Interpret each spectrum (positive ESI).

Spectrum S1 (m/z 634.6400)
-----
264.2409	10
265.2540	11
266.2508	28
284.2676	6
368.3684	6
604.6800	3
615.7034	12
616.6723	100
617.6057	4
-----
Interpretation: Likely inorganic or metal-containing ion. This scan alone may not settle the call. RT 3661 s.

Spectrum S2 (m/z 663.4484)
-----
296.3193	4
551.3584	14
607.4213	100 <C39H60O3P+>
608.1322	4
644.7228	11
645.7206	8
-----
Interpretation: Likely Tris(2,4-di-tert-butylphenyl)phosphate, CC(C)(C)c1ccc(OP(=O)(Oc2ccc(C(C)(C)C)cc2C(C)(C)C)Oc2ccc(C(C)(C)C)cc2C(C)(C)C)c(C(C)(C)C)c1 (C42H63O4P, [M+H]+). This scan alone may not settle the call. RT 3750 s.
Ranked candidates for C42H63O4P [M+H]+: Tris(2,4-di-tert-butylphenyl)phosphate, CC(C)(C)c1ccc(OP(=O)(Oc2ccc(C(C)(C)C)cc2C(C)(C)C)Oc2ccc(C(C)(C)C)cc2C(C)(C)C)c(C(C)(C)C)c1: 0.74; tris(3,5-ditert-butylphenyl) phosphate, CC(C)(C)c1cc(OP(=O)(Oc2cc(C(C)(C)C)cc(C(C)(C)C)c2)Oc2cc(C(C)(C)C)cc(C(C)(C)C)c2)cc(C(C)(C)C)c1: 0.04; something else: 0.22

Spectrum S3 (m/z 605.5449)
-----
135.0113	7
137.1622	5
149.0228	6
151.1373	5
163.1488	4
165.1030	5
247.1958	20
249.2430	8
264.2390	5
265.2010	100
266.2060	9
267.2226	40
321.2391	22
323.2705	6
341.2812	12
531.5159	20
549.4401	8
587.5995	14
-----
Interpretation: Composition C39H73O4+; not identified further. This scan alone may not settle the call. RT 3618 s.

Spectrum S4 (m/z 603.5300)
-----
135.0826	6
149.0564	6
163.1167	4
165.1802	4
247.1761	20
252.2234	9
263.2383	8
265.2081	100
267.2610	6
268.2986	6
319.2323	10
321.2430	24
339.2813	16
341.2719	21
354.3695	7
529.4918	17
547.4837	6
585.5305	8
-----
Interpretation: Ion formula probably C39H71O4+. RT 3706 s.

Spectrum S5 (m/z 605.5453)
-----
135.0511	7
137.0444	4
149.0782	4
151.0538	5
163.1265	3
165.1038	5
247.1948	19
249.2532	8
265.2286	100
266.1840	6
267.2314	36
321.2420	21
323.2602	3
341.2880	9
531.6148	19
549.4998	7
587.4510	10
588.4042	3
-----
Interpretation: Composition C39H73O4+; not identified further. This scan alone may not settle the call. RT 3754 s.

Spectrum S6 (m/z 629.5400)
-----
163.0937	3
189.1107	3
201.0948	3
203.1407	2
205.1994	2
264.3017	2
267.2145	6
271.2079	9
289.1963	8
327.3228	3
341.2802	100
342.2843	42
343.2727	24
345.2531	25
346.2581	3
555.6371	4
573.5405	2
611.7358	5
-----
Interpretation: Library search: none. Formula candidates: C36H73N2O6+, score 0.13. RT 3763 s.

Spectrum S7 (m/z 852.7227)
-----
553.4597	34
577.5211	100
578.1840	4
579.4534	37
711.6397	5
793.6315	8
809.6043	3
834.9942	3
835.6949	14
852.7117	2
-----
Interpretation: Composition C51H98NO8+; not identified further. This scan alone may not settle the call. RT 3702 s.

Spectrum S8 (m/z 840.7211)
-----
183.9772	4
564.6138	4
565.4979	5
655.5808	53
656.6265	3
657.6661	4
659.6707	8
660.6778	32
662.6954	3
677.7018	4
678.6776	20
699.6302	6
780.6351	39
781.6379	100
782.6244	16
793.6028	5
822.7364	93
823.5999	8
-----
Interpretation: Ion formula probably C50H98NO8+. RT 3656 s.

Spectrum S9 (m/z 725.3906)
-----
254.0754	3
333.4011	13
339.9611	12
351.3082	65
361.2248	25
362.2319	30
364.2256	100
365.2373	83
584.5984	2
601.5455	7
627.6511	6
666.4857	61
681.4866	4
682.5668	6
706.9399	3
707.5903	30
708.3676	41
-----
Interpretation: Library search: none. Formula candidates: C35H57N4O12+, score 0.41. RT 3695 s.

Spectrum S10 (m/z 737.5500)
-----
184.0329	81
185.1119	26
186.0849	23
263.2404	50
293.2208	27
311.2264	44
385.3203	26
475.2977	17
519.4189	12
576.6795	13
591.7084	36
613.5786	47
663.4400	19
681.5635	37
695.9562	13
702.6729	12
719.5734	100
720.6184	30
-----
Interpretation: Ion formula probably C42H78N2O6P+. This scan alone may not settle the call. RT 3670 s.

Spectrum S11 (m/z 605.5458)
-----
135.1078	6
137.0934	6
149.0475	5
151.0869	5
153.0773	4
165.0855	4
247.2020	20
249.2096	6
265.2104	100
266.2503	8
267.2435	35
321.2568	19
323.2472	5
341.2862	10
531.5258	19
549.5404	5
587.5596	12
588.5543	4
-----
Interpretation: Composition C39H73O4+; not identified further. This scan alone may not settle the call. RT 3683 s.

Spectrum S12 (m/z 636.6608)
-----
97.1005	3
268.2980	100 <C18H38N+>
286.3082	16 <C18H40NO+>
368.3859	34 <C24H50NO+>
618.6503	47 <C42H84NO+>
-----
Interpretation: Tentatively N-[(2S,3R)-3-hydroxyoctadecan-2-yl]tetracosanamide, CCCCCCCCCCCCCCCCCCCCCCCC(=O)NC(C)C(O)CCCCCCCCCCCCCCC or a related isomer (C42H85NO2, [M+H]+). RT 3759 s.
Ranked candidates for C42H85NO2 [M+H]+: N-[(2S,3R)-3-hydroxyoctadecan-2-yl]tetracosanamide, CCCCCCCCCCCCCCCCCCCCCCCC(=O)NC(C)C(O)CCCCCCCCCCCCCCC: 0.53; N-(1-hydroxyoctadecan-2-yl)tetracosanamide, CCCCCCCCCCCCCCCCCCCCCCCC(=O)NC(CO)CCCCCCCCCCCCCCCC: 0.05; something else: 0.42

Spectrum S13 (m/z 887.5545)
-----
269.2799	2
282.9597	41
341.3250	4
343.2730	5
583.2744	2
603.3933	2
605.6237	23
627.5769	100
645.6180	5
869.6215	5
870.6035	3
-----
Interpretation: Ion formula probably C47H84O13P+. This scan alone may not settle the call. RT 3636 s.

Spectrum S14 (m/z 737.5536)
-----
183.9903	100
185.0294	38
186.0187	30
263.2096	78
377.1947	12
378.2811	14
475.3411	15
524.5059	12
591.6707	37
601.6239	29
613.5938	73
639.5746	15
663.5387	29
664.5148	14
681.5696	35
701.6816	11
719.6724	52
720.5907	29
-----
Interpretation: Ion formula probably C42H78N2O6P+. This scan alone may not settle the call. RT 3735 s.

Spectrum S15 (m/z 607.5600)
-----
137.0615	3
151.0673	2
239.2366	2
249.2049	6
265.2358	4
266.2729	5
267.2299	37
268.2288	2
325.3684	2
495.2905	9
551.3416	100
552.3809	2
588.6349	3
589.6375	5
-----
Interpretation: Composition C39H75O4+; not identified further. This scan alone may not settle the call. RT 3619 s.

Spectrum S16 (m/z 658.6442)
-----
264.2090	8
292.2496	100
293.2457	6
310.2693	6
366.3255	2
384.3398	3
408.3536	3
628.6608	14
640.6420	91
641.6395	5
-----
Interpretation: Ion formula probably C44H84NO2+. This scan alone may not settle the call. RT 3614 s.

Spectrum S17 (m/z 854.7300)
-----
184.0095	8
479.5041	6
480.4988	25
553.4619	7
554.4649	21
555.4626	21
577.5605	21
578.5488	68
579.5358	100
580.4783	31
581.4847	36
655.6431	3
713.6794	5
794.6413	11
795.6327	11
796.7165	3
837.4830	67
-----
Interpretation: Ion formula probably C51H98NO8+. What was isolated is the M+2 isotope of that ion. RT 3714 s.

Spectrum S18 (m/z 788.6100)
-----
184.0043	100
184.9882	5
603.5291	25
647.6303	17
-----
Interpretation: Ion formula probably C44H87NO8P+. This scan alone may not settle the call. RT 3674 s.

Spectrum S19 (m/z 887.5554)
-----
282.9740	45
341.2633	4 <C18H38NaO4+>
343.3379	3
603.3433	3
605.5718	20
627.5529	100 <C38H75O6+>
628.5181	3
629.5511	2
645.6621	3
869.6054	6
870.8092	2
-----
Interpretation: Ion C45H85NaO13P+, likely [M+Na]+ of C45H85O13P; structure open. Likely class: Glycerophospholipids. This scan alone may not settle the call. RT 3729 s.

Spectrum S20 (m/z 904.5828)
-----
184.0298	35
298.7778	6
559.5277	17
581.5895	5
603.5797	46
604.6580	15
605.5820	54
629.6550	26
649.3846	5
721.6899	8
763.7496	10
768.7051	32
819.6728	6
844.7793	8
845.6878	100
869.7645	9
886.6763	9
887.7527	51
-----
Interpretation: Ion formula probably C47H87NO13P+. RT 3781 s.

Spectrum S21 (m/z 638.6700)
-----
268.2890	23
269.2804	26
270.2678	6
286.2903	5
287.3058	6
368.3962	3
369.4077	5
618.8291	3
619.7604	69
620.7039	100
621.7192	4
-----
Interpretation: Likely inorganic or metal-containing ion. This scan alone may not settle the call. RT 3780 s.

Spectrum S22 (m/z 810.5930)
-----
183.9998	100 <C3H7NO6P+>
184.9858	4
523.4718	6
537.4877	20 <C37H63NO+•>
551.4824	13
565.5982	6
618.6299	6
625.5520	29 <C42H73O3+>
627.5534	15
630.6263	95
632.7474	8
648.6054	42 <C45H78NO+>
669.6557	9
750.5304	11
751.5497	81
752.5417	8
792.8456	7
793.6505	5
-----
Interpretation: Tentatively the lipid PC 38:4 (C46H85NO8P, [M]+). RT 3720 s.

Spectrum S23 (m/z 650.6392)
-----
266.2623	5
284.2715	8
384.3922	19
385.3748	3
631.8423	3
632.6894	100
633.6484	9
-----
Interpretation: Ion formula probably C42H84NO3+. RT 3643 s.

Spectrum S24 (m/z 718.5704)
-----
184.0357	100 <C4H11NO5P+>
478.3145	4
577.5285	71 <C34H74O4P+>
-----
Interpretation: Ion formula probably C40H81NO7P+. This scan alone may not settle the call. RT 3727 s.

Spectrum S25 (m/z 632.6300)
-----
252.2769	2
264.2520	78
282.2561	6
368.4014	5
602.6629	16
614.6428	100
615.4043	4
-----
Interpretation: Composition C42H82NO2+; not identified further. This scan alone may not settle the call. Much of the strong signal is not assigned to this ion. RT 3640 s.

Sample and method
Sample origin: Homo sapiens
Instrument: LTQ Orbitrap Velos
Preparation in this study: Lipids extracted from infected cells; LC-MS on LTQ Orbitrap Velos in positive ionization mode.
Dose: MOI 5
Material: cells
Method: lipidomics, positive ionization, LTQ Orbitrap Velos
Treatment: icSARS-CoV delta ORF6 mutant infection
Strain: 2B4
Time: 24 h post-infection
Title: Lipidomics charactarization of SARS infected 2B4 cells positive ionization
Tags: proteomics
Accession: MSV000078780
